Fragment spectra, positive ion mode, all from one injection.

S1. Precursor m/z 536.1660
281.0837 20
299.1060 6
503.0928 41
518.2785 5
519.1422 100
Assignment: Reads as siloxane background ion. A better scan would help confirm this. Confidence 0.93. Elutes at 18.8 min.

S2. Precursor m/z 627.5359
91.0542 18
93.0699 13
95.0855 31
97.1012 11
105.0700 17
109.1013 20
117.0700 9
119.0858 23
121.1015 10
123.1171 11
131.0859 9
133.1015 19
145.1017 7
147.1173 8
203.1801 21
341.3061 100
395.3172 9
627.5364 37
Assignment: Ion formula probably C41H71O4+. Elutes at 17.2 min.
Peak assignments: m/z 627.5364 C41H71O4+ (precursor) | m/z 395.3172 C24H43O4+ | m/z 341.3061 C21H41O3+ | m/z 203.1801 C15H23+ | m/z 147.1173 C11H15+ | m/z 145.1017 C11H13+ | m/z 133.1015 C10H13+ | m/z 131.0859 C10H11+ | m/z 123.1171 C9H15+ | m/z 121.1015 C9H13+ | m/z 119.0858 C9H11+ | m/z 117.0700 C9H9+ | m/z 109.1013 C8H13+ | m/z 105.0700 C8H9+ | m/z 97.1012 C7H13+ | m/z 95.0855 C7H11+ | m/z 93.0699 C7H9+ | m/z 91.0542 C7H7+

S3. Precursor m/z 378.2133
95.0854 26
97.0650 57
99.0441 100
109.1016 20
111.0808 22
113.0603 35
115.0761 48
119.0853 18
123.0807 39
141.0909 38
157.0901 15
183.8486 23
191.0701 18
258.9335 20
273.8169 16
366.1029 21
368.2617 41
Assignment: Ranked ion formulas (unconfirmed): C17H32NO8+ 0.70. The first would be C17H28O8 as [M+NH4]+. Under C17H32NO8+: fragment formulas: 191.0701 C11H11O3+, 141.0909 C8H13O2+, 123.0807 C8H11O+, 119.0853 C9H11+, 115.0761 C6H11O2+, 113.0603 C6H9O2+, 111.0808 C7H11O+, 109.1016 C8H13+, 99.0441 C5H7O2+, 97.0650 C6H9O+, 95.0854 C7H11+. Elutes at 17.8 min.

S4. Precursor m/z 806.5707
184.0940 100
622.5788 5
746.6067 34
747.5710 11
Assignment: Ion formula probably C46H81NO8P+. Elutes at 17.5 min.

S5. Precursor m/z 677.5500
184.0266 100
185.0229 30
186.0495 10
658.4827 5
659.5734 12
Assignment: Reads as inorganic or metal-containing ion. A better scan would help confirm this. Confidence 0.78. Elutes at 16.0 min.

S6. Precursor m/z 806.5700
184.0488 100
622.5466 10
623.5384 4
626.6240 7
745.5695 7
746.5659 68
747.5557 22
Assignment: Ion formula probably C46H81NO8P+. A better scan would help confirm this. Elutes at 18.0 min.

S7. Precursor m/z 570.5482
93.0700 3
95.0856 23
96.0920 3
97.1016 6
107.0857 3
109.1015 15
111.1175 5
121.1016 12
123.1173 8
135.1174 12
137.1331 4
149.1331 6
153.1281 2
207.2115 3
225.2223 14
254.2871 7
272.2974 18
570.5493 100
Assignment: By mass alone: 153.1281 C10H17O+, 149.1331 C11H17+, 137.1331 C10H17+, 135.1174 C10H15+, 123.1173 C9H15+, 121.1016 C9H13+, 111.1175 C8H15+, 109.1015 C8H13+, 107.0857 C8H11+, 97.1016 C7H13+, 95.0856 C7H11+, 93.0700 C7H9+. Elutes at 16.0 min.

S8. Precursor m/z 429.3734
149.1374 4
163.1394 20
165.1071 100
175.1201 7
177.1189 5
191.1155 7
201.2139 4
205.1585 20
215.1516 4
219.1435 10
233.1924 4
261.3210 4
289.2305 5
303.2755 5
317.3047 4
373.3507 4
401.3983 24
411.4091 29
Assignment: Composition C29H49O2+; not identified further. A better scan would help confirm this. Much of the strong signal is not assigned to this ion. Elutes at 16.0 min.

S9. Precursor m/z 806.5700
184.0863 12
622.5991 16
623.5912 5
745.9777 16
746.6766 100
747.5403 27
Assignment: Ion formula probably C46H81NO8P+. Much of the strong signal is not assigned to this ion. Elutes at 17.6 min.

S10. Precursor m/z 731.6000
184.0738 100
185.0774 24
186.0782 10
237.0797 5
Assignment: A weak lead: SM 36:2;O2, C41H81N2O6P, [M+H]+. What was isolated is the M+2 isotope of that ion. Confidence 0.52. Elutes at 18.5 min.

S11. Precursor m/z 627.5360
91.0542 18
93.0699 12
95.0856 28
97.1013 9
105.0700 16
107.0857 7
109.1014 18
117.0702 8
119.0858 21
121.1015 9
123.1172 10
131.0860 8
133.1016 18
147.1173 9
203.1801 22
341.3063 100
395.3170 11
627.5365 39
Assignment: Ion formula probably C41H71O4+. Elutes at 16.9 min.
Peak assignments: m/z 627.5365 C41H71O4+ (precursor) | m/z 395.3170 C24H43O4+ | m/z 341.3063 C21H41O3+ | m/z 203.1801 C15H23+ | m/z 147.1173 C11H15+ | m/z 133.1016 C10H13+ | m/z 131.0860 C10H11+ | m/z 123.1172 C9H15+ | m/z 121.1015 C9H13+ | m/z 119.0858 C9H11+ | m/z 117.0702 C9H9+ | m/z 109.1014 C8H13+ | m/z 107.0857 C8H11+ | m/z 105.0700 C8H9+ | m/z 97.1013 C7H13+ | m/z 95.0856 C7H11+ | m/z 93.0699 C7H9+ | m/z 91.0542 C7H7+

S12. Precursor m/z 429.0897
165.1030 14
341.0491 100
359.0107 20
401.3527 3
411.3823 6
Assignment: Reads as siloxane background ion. A better scan would help confirm this. Confidence 0.93. Elutes at 16.5 min.

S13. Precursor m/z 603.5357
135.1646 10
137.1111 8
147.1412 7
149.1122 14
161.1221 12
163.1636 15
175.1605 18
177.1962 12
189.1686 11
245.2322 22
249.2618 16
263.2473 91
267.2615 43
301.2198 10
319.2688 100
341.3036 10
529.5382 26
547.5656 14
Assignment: Ion formula probably C39H71O4+. Elutes at 17.3 min.

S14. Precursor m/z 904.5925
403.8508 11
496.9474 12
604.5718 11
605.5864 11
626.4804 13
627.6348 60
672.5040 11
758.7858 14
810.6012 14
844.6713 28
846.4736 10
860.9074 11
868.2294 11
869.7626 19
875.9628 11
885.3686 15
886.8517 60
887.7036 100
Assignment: Ion formula probably C47H87NO13P+. Much of the strong signal is not assigned to this ion. Elutes at 17.1 min.

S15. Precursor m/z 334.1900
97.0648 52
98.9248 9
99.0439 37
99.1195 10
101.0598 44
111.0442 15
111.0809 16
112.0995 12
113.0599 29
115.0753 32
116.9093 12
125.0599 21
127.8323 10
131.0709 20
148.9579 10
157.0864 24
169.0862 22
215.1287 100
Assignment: By mass alone: 157.0864 C8H13O3+, 131.0709 C6H11O3+, 125.0599 C7H9O2+, 113.0599 C6H9O2+, 111.0809 C7H11O+, 111.0442 C6H7O2+, 101.0598 C5H9O2+. Elutes at 16.0 min.

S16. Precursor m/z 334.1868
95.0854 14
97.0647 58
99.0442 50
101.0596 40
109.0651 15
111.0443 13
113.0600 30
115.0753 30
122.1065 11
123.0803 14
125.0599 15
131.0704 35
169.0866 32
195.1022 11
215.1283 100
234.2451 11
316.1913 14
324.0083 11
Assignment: Ion formula probably C15H28NO7+. This spectrum alone may not be enough to confirm it. Confidence 0.81. Elutes at 16.2 min.
Peak assignments: m/z 215.1283 C11H19O4+ (loss of C4H9NO3) | m/z 169.0866 C9H13O3+ (loss of C6H15NO4) | m/z 131.0704 C6H11O3+ | m/z 125.0599 C7H9O2+ | m/z 123.0803 C8H11O+ | m/z 115.0753 C6H11O2+ | m/z 113.0600 C6H9O2+ | m/z 111.0443 C6H7O2+ | m/z 109.0651 C7H9O+ | m/z 101.0596 C5H9O2+ | m/z 99.0442 C5H7O2+ | m/z 97.0647 C6H9O+ | m/z 95.0854 C7H11+

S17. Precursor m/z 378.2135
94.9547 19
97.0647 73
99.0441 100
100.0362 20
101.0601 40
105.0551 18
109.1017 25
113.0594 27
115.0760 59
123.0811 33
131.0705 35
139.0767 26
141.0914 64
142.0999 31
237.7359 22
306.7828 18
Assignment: Ranked ion formulas (unconfirmed): C17H32NO8+ 0.55. The first would be C17H28O8 as [M+NH4]+. Under C17H32NO8+: main product ions: 141.0914 C8H13O2+, 131.0705 C6H11O3+, 123.0811 C8H11O+, 115.0760 C6H11O2+, 113.0594 C6H9O2+, 109.1017 C8H13+, 105.0551 C4H9O3+, 101.0601 C5H9O2+, 99.0441 C5H7O2+, 97.0647 C6H9O+. Elutes at 15.9 min.

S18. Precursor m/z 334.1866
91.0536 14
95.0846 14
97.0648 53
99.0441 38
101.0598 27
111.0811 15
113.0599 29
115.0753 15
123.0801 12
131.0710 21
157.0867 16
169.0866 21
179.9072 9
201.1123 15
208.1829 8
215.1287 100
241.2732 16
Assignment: Ion formula probably C15H28NO7+. This spectrum alone may not be enough to confirm it. Confidence 0.82. Elutes at 16.6 min.
Peak assignments: m/z 215.1287 C11H19O4+ (loss of C4H9NO3) | m/z 201.1123 C10H17O4+ (loss of C5H11NO3) | m/z 169.0866 C9H13O3+ (loss of C6H15NO4) | m/z 157.0867 C8H13O3+ (loss of C7H15NO4) | m/z 131.0710 C6H11O3+ | m/z 123.0801 C8H11O+ | m/z 115.0753 C6H11O2+ | m/z 113.0599 C6H9O2+ | m/z 111.0811 C7H11O+ | m/z 101.0598 C5H9O2+ | m/z 99.0441 C5H7O2+ | m/z 97.0648 C6H9O+ | m/z 91.0536 C7H7+

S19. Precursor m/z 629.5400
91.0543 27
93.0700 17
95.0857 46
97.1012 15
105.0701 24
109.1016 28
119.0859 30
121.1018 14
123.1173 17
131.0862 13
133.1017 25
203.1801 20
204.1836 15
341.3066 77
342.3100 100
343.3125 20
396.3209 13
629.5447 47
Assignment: By mass alone: 133.1017 C10H13+, 131.0862 C10H11+, 123.1173 C9H15+, 121.1018 C9H13+, 119.0859 C9H11+, 109.1016 C8H13+, 105.0701 C8H9+, 97.1012 C7H13+, 95.0857 C7H11+, 93.0700 C7H9+, 91.0543 C7H7+. Often a marker: 91.0543 (benzyl or tropylium); isomers are possible. Elutes at 17.1 min.

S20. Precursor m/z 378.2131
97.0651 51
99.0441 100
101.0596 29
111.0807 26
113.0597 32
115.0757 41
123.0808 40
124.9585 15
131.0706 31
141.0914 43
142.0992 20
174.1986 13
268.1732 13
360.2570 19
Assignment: Ion formula probably C17H32NO8+. This spectrum alone may not be enough to confirm it. Confidence 0.62. Elutes at 16.1 min.
Peak assignments: m/z 141.0914 C8H13O2+ | m/z 131.0706 C6H11O3+ | m/z 123.0808 C8H11O+ | m/z 115.0757 C6H11O2+ | m/z 113.0597 C6H9O2+ | m/z 111.0807 C7H11O+ | m/z 101.0596 C5H9O2+ | m/z 99.0441 C5H7O2+ | m/z 97.0651 C6H9O+

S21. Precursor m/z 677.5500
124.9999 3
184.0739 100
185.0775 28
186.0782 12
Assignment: Reads as inorganic or metal-containing ion. A better scan would help confirm this. Confidence 0.63. Elutes at 16.0 min.

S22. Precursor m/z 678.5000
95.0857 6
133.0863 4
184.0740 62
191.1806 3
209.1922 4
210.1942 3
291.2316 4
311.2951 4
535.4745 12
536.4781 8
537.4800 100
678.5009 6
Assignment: Ion formula probably C36H71NO8P+. What was isolated is the M+2 isotope of that ion. Confidence 0.62. Elutes at 18.0 min.

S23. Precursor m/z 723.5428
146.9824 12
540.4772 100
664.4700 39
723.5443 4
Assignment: A weak lead: SM 34:2;O2, C39H77N2O6P, [M+Na]+. Confidence 0.55. Elutes at 16.4 min.
Peak assignments: m/z 723.5443 C39H77N2NaO6P+ (precursor) | m/z 664.4700 C36H68NNaO6P+ (loss of C3H9N) | m/z 146.9824 C2H5NaO4P+

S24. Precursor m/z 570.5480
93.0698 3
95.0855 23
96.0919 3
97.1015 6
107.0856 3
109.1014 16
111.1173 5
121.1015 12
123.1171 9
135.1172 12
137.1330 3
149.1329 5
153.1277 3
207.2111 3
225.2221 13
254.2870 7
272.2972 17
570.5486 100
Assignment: By mass alone: 153.1277 C10H17O+, 149.1329 C11H17+, 137.1330 C10H17+, 135.1172 C10H15+, 123.1171 C9H15+, 121.1015 C9H13+, 111.1173 C8H15+, 109.1014 C8H13+, 107.0856 C8H11+, 97.1015 C7H13+, 95.0855 C7H11+, 93.0698 C7H9+. Elutes at 16.1 min.

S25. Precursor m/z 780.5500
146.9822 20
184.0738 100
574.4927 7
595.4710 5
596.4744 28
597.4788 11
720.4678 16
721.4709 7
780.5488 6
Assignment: C44H79NO8P+; most likely C44H78NO8P as [M+H]+. No structure assigned. Confidence 0.90. Elutes at 17.6 min.
Peak assignments: m/z 780.5488 C44H79NO8P+ (precursor) | m/z 184.0738 C5H15NO4P+

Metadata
Organism: Homo sapiens
MS platform: LTQ Velos ETD
Material: blood plasma
Method: LC-MS/MS lipidomics, positive mode
Title: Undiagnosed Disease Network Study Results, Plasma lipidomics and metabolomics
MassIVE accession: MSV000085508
